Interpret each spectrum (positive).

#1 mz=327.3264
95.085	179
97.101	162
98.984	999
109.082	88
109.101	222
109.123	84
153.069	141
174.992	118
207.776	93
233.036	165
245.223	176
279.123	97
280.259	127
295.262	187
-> Low-mass fragments fit 109.101 C8H13+, 97.101 C7H13+, 95.085 C7H11+. No formula scored well. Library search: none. tR 21.2 min.

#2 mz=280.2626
95.086	127	C7H11+
97.101	72	C7H13+
109.101	130	C8H13+
114.091	66	C6H12NO+
121.101	60	C9H13+
123.117	96	C9H15+
128.107	72	C7H14NO+
133.101	65	C10H13+
135.117	73	C10H15+
137.132	61	C10H17+
142.122	60	C8H16NO+
147.117	65	C11H15+
149.132	84	C11H17+
151.148	65	C11H19+
161.132	65
163.148	66	C12H19+
165.164	71	C12H21+
175.148	64
179.179	60	C13H23+
245.226	519	C18H29+ loss of H2O + NH3
263.237	685	C18H31O+ loss of NH3
280.263	999	precursor
-> Ion C18H34NO+, likely [M+H]+ of C18H33NO; structure open. Estimated probability 0.88. tR 20.4 min.

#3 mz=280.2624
95.085	199	C7H11+
97.101	97	C7H13+
109.101	191	C8H13+
114.091	98	C6H12NO+
121.101	88	C9H13+
123.117	135	C9H15+
128.107	95	C7H14NO+
133.101	94	C10H13+
135.117	94	C10H15+
137.132	85	C10H17+
142.122	75	C8H16NO+
147.117	89	C11H15+
149.132	101	C11H17+
151.148	95	C11H19+
161.132	92
163.148	93	C12H19+
165.163	107	C12H21+
175.148	82
179.179	91	C13H23+
245.226	678	C18H29+ loss of H2O + NH3
263.236	900	C18H31O+ loss of NH3
280.263	999	precursor
-> Tentatively the lipid FA 18:2 amide (C18H33NO, [M+H]+). Estimated probability 0.68. tR 21.4 min.

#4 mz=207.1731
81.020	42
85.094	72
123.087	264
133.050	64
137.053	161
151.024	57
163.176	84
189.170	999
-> Composition C14H23O+; not identified further. This scan alone may not settle the call. Much of the strong signal is not assigned to this ion. tR 20.9 min.

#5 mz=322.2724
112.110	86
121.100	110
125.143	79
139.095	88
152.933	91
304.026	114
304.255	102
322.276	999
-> Composition C20H36NO2+; not identified further. tR 21.7 min.

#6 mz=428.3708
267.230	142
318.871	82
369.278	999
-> Tentative composition C25H50NO4+. This scan alone may not settle the call. tR 21.9 min.

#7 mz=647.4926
165.112	29
194.115	155	C9H17NNaO2+
206.115	147	C10H17NNaO2+
220.130	156	C11H19NNaO2+
224.125	89	C10H19NNaO3+
236.125	51	C11H19NNaO3+
248.126	32
249.133	28
250.141	76	C12H21NNaO3+
262.141	23
280.151	999	C13H23NNaO4+
318.240	154	C18H33NNaO2+
320.255	46	C18H35NNaO2+
333.227	21
334.235	82	C18H33NNaO3+
336.250	33
350.230	150	C18H33NNaO4+
352.245	41	C18H35NNaO4+
479.345	31
647.496	420	precursor
-> Tentative composition C36H68N2NaO6+. This scan alone may not settle the call. Estimated probability 0.66. tR 20.9 min.

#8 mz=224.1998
95.085	218	C7H11+
97.101	80	C7H13+
100.076	56	C5H10NO+
107.085	83	C8H11+
109.101	287	C8H13+
111.080	68	C7H11O+
114.091	114	C6H12NO+
119.085	67	C9H11+
121.101	69	C9H13+
123.117	185	C9H15+
125.096	65	C8H13O+ loss of C6H13N
128.107	141	C7H14NO+ loss of C7H12
133.101	140
142.122	84	C8H16NO+ loss of C6H10
147.117	99	C11H15+ loss of C3H11NO
149.132	53	C11H17+ loss of C3H9NO
161.132	56	C12H17+ loss of C2H9NO
163.148	61	C12H19+ loss of C2H7NO
165.164	124	C12H21+ loss of C2H5NO
189.163	842	C14H21+ loss of H2O + NH3
207.174	664	C14H23O+ loss of NH3
224.200	999	precursor
-> Tentatively the lipid FA 14:2 amide (C14H25NO, [M+H]+). Estimated probability 0.72. tR 20.8 min.

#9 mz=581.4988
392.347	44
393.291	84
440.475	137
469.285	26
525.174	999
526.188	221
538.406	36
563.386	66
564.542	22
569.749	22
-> Tentative composition C36H66N2NaO2+. This ion alone may not settle the call. Much of the strong signal is not assigned to this ion. tR 22.0 min.

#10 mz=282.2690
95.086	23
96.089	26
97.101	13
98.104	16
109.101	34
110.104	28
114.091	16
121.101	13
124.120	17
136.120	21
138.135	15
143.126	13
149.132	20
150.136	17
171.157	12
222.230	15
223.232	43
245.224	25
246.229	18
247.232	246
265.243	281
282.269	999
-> Mass differences fit NH3 to 265.243, H2O + NH3 to 247.232. No formula scored well. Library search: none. tR 20.7 min.

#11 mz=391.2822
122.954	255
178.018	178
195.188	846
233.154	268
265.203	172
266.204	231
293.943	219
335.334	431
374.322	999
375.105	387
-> Ion C24H39O4+, likely [M+H]+ of C24H38O4; structure open. tR 21.2 min.

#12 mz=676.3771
183.960	30
341.318	48
491.425	999
505.197	31
561.543	22
564.180	22
578.444	31
589.287	90
620.311	53
629.494	25
630.414	34
633.516	65
640.361	45	C33H55NO9P+ loss of 2 H2O
657.328	29
658.381	118
-> Tentatively the lipid PS 27:3;O (C33H58NO11P, [M+H]+). This scan alone may not settle the call. Estimated probability 0.79. tR 21.3 min.

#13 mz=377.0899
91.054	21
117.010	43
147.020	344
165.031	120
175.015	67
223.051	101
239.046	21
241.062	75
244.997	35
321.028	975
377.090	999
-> Likely metal adduct ion. Estimated probability 0.66. tR 20.2 min.

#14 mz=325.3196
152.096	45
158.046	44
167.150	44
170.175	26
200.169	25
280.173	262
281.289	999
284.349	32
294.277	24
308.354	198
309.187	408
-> Tentative composition C20H41N2O+. This scan alone may not settle the call. Much of the strong signal is not assigned to this ion. tR 21.6 min.

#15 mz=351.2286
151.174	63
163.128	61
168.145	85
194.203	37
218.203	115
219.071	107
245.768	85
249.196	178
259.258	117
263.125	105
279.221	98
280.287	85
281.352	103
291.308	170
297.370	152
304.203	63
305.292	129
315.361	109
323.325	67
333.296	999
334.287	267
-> Tentative composition C22H32NaO2+. This ion alone may not settle the call. tR 20.5 min.

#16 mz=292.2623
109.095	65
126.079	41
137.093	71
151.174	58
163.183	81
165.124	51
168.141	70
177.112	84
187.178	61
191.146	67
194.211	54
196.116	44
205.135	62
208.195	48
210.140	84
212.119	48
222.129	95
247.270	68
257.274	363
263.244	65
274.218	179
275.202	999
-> Tentative composition C19H34NO+. Much of the strong signal is not assigned to this ion. tR 20.3 min.

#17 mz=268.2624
95.086	83	C7H11+
97.101	134	C7H13+
100.076	62	C5H10NO+
109.101	67	C8H13+
111.080	50	C7H11O+
111.117	86	C8H15+
114.091	111	C6H12NO+
121.101	78	C9H13+
123.117	56	C9H15+
125.096	53	C8H13O+
128.107	87	C7H14NO+
135.117	125	C10H15+
137.132	43	C10H17+
139.112	46	C9H15O+
142.122	63	C8H16NO+
149.132	120
156.138	44	C9H18NO+
163.148	78
177.164	53
233.226	379	C17H29+ loss of H2O + NH3
251.237	326	C17H31O+ loss of NH3
268.263	999	precursor
-> Tentatively the lipid FA 17:1 amide (C17H33NO, [M+H]+). Estimated probability 0.60. tR 21.7 min.

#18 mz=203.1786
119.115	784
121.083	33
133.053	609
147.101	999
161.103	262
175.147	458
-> Composition C15H23+; not identified further. This scan alone may not settle the call. Much of the strong signal is not assigned to this ion. tR 21.0 min.

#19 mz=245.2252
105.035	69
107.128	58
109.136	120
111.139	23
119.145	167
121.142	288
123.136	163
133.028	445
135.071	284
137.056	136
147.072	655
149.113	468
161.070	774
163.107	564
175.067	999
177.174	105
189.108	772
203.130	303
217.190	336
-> Composition C18H29+; not identified further. This scan alone may not settle the call. Much of the strong signal is not assigned to this ion. tR 21.8 min.

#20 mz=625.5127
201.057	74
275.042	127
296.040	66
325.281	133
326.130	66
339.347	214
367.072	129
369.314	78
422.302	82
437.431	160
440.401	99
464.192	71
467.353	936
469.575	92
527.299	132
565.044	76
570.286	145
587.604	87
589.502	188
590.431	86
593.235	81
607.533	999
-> Composition C36H69N2O6+; not identified further. This scan alone may not settle the call. tR 20.6 min.

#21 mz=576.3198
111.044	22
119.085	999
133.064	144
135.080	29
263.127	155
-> Formula candidates: C24H50NO14+, score 0.50. The first would be C24H46O14 as [M+NH4]+. Under C24H50NO14+: fragment formulas: 263.127 C15H19O4+, 133.064 C9H9O+, 119.085 C9H11+. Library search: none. tR 20.3 min.

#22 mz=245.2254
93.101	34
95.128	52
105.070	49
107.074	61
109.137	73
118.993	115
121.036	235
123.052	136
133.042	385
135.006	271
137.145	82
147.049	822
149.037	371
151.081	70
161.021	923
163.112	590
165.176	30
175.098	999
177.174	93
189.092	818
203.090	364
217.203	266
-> Composition C18H29+; not identified further. This scan alone may not settle the call. Much of the strong signal is not assigned to this ion. tR 20.7 min.

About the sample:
Organism: Mus musculus
Mass spectrometer: LTQ Orbitrap Velos
Preparation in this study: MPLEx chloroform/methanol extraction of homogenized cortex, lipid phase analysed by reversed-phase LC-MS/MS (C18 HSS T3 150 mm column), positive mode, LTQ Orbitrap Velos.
Time: 4 days
Extract: MPLEx chloroform/methanol, lipid phase
Material: brain cortex
Strain: C57BL/6J
Treatment: West Nile virus E218A mutant
Method: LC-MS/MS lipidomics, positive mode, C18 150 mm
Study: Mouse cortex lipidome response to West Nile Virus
Tags: omics, lipidomics, WNV
